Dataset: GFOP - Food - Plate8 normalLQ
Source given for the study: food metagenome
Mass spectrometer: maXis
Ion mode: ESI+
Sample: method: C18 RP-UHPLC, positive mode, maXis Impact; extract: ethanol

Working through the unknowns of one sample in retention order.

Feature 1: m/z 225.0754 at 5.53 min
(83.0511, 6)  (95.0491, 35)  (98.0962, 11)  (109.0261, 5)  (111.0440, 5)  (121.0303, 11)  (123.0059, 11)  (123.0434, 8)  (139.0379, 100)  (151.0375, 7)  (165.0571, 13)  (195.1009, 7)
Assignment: Tentative composition C11H13O5+. The call may need more than this one scan. Confidence 0.77.
Possible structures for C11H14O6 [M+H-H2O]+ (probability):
- Elenolic acid, COC(=O)C1=COC(C)C(C=O)C1CC(=O)O: 32%
- other: 68%

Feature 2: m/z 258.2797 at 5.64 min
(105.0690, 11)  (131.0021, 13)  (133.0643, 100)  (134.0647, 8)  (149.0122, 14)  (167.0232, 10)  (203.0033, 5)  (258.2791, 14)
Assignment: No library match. Formula candidates: C16H36NO+ 0.54.

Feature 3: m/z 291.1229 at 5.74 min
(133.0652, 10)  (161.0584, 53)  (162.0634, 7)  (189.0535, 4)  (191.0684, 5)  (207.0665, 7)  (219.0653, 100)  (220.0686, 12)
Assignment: Fragments: 219.0653 C12H11O4+, 161.0584 C10H9O2+. Ion C16H19O5+, likely [M+H]+ of C16H18O5; structure open. Class: Coumarins and derivatives. Confidence 0.84.
Possible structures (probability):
- Isosibiricin, COc1cc(OC)c2ccc(=O)oc2c1CC(=O)C(C)C as [M+H]+: 20%
- Sibiricin, COc1cc(OC)c2ccc(=O)oc2c1CC1OC1(C)C as [M+H]+: 4%
- Isomexoticin, COc1cc(OC)c2ccc(=O)oc2c1CC(O)C(C)(C)O as [M+H-H2O]+: 3%
- other: 73%

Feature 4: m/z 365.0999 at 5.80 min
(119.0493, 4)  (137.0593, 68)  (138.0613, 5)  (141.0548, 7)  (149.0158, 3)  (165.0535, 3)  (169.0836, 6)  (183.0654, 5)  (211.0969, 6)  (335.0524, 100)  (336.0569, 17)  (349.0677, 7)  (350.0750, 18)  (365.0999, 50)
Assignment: Assigned ions: 349.0677 C18H14NaO6+, 335.0524 C17H12NaO6+, 183.0654 C9H11O4+, 141.0548 C7H9O3+, 137.0593 C8H9O2+. Ion C19H18NaO6+, likely [M+Na]+ of C19H18O6; structure open. Confidence 0.88.

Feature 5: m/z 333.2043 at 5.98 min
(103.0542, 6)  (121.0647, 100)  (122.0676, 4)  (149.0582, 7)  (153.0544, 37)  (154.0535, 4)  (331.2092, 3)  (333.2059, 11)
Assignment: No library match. Formula: undetermined. By mass alone: 153.0544 C8H9O3+, 121.0647 C8H9O+, 103.0542 C8H7+.

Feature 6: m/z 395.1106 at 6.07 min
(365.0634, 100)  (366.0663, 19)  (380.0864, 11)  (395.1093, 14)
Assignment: [M+Na]+ of C20H20O7; best candidate, uncertain: Tangeritin, COc1ccc(-c2cc(=O)c3c(OC)c(OC)c(OC)c(OC)c3o2)cc1. Class: Flavonoids. Confidence 0.68.
Possible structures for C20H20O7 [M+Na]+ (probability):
- Tangeritin, COc1ccc(-c2cc(=O)c3c(OC)c(OC)c(OC)c(OC)c3o2)cc1: 68%
- 5,6,7,8-tetramethoxy-2-(2-methoxyphenyl)chromen-4-one, COc1ccccc1-c1cc(=O)c2c(OC)c(OC)c(OC)c(OC)c2o1: 5%
- Sinensetin, COc1ccc(-c2cc(=O)c3c(OC)c(OC)c(OC)cc3o2)cc1OC: 4%
- other: 23%

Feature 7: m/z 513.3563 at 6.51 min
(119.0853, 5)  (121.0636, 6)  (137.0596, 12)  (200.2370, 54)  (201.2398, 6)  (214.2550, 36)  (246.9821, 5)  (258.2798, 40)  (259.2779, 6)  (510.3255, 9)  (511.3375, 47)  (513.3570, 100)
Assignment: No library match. Formula: undetermined. By mass alone: 137.0596 C8H9O2+, 119.0853 C9H11+.

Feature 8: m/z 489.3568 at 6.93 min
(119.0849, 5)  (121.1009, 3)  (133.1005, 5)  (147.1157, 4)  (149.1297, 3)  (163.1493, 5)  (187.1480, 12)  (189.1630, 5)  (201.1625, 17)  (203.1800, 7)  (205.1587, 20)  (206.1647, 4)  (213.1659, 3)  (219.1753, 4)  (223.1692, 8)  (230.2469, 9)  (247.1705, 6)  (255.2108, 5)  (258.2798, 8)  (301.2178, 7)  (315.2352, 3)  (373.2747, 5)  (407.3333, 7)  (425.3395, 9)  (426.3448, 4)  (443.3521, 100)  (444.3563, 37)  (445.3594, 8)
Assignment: Assigned ions: 443.3521 C29H47O3+, 205.1587 C14H21O+, 201.1625 C15H21+, 187.1480 C14H19+. Tentatively Asiatic Acid, CC1CCC2(C(=O)O)CCC3(C)C(=CCC4C5(C)CC(O)C(O)C(C)(CO)C5CCC43C)C2C1C or a related isomer (C30H48O5, [M+H]+). Class: Prenol lipids. Confidence 0.57.
Possible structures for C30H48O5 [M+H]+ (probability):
- Asiatic Acid, CC1CCC2(C(=O)O)CCC3(C)C(=CCC4C5(C)CC(O)C(O)C(C)(CO)C5CCC43C)C2C1C: 27%
- bayogenin, CC1(C)CCC2(C(=O)O)CCC3(C)C(=CCC4C5(C)CC(O)C(O)C(C)(CO)C5CCC43C)C2C1: 22%
- euscaphic acid, CC1CCC2(C(=O)O)CCC3(C)C(=CCC4C5(C)CC(O)C(O)C(C)(C)C5CCC43C)C2C1(C)O: 17%
- CC1C(O)CC2(C(=O)O)CCC3(C)C(=CCC4C5(C)CC(O)C(O)C(C)(C)C5CCC43C)C2C1C: 4%
- other: 30%

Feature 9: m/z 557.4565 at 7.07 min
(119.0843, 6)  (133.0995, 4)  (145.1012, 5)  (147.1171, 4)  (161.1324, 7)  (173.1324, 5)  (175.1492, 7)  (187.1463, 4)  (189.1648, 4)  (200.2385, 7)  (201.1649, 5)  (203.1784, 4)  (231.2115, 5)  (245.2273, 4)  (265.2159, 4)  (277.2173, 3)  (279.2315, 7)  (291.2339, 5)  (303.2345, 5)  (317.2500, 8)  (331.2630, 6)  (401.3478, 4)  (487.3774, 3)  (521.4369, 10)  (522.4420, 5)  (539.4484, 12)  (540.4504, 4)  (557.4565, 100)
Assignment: Tentative composition C36H61O4+. This scan alone may not settle the call.

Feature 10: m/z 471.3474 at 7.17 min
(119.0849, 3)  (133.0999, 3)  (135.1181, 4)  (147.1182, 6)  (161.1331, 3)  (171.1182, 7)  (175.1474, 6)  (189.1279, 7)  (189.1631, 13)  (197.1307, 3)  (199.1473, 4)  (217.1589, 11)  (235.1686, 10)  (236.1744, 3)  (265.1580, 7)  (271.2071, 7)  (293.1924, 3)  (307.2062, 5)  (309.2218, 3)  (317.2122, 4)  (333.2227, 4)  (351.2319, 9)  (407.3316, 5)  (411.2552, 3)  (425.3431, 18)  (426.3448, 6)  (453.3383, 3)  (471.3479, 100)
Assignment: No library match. Formula: undetermined. By mass alone: 119.0849 C9H11+.

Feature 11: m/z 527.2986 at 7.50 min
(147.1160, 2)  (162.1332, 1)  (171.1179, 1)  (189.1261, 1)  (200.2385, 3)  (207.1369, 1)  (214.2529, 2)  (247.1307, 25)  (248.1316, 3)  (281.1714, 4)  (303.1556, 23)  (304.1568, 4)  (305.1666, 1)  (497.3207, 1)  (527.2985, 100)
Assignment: Peaks explained: 303.1556 C16H24NaO4+, 281.1714 C14H26NaO4+, 207.1369 C13H19O2+, 147.1160 C11H15+. Tentative composition C29H44NaO7+.

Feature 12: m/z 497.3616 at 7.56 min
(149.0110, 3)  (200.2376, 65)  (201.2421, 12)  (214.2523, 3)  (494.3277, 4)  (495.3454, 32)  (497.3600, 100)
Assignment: Tentative composition C30H50NaO4+. This scan alone may not settle the call.

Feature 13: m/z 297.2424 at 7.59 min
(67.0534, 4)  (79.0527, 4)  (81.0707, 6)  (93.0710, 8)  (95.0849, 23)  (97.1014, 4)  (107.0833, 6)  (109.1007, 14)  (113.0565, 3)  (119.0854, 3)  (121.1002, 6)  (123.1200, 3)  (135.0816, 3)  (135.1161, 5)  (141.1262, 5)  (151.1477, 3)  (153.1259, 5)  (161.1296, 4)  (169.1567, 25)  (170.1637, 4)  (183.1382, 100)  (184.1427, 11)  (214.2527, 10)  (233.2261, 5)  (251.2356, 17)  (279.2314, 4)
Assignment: Tentative composition C18H33O3+. The call may need more than this one scan. Confidence 0.73.

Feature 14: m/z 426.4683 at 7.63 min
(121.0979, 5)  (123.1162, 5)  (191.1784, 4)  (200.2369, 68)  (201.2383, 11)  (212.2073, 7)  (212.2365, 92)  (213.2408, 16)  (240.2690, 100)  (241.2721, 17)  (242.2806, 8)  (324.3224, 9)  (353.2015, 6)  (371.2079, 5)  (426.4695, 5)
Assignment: Fragments: 212.2365 C14H30N+, 200.2369 C13H30N+, 123.1162 C9H15+. Ion formula C28H60NO+; adduct and structure open. Confidence 0.99.

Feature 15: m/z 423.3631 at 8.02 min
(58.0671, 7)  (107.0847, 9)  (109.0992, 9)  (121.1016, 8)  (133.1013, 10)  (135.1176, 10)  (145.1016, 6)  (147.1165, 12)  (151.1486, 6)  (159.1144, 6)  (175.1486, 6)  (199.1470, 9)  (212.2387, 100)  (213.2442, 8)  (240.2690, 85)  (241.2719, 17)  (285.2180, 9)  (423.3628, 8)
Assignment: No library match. Formula: undetermined. By mass alone: 147.1165 C11H15+, 133.1013 C10H13+, 107.0847 C8H11+.

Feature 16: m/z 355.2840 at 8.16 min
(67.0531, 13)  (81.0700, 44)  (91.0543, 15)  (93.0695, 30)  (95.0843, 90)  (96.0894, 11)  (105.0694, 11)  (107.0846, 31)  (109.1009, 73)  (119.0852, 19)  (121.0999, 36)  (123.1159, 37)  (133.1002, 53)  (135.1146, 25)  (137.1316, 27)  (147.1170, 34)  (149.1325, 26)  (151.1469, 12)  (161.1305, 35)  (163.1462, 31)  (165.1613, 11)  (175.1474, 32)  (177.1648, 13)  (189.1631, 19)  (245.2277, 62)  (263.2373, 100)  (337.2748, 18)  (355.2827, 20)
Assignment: Fragments: 133.1002 C10H13+, 109.1009 C8H13+, 95.0843 C7H11+, 81.0700 C6H9+. Ion formula C21H39O4+; adduct and structure open. Confidence 1.00.

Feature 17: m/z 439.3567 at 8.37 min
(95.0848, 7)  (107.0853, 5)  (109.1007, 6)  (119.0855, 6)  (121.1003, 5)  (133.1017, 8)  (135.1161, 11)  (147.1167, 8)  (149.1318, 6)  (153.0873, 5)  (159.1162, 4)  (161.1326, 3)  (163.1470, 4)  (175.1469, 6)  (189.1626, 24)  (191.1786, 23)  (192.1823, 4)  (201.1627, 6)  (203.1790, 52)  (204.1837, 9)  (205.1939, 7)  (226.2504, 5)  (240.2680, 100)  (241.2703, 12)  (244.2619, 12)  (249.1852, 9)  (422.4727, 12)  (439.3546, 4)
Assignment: Assigned ions: 203.1790 C15H23+, 189.1626 C14H21+. Ion formula C30H47O2+; adduct and structure open.

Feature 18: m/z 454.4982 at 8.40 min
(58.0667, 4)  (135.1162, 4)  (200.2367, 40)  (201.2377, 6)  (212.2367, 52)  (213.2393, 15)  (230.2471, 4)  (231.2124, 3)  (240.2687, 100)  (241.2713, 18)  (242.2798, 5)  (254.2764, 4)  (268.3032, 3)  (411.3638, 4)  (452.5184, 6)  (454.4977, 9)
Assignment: Fragment formulas: 240.2687 C16H34N+, 212.2367 C14H30N+. Tentative composition C30H64NO+. Confidence 0.80.

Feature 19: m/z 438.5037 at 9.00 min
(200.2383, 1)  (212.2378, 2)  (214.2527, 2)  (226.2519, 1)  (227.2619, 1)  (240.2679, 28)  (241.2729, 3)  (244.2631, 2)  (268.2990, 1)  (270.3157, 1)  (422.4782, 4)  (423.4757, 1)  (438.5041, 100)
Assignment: Fragment formulas: 240.2679 C16H34N+, 226.2519 C15H32N+, 214.2527 C14H32N+. Ion C30H64N+, likely [M]+ of C30H64N; structure open. Class: Organonitrogen compounds. Confidence 0.79.
Possible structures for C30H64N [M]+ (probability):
- Dimethyl-ditetradecylammonium, CCCCCCCCCCCCCC[N+](C)(C)CCCCCCCCCCCCCC: 6%
- dodecyl-hexadecyl-dimethylazanium, CCCCCCCCCCCCCCCC[N+](C)(C)CCCCCCCCCCCC: 6%
- other: 88%
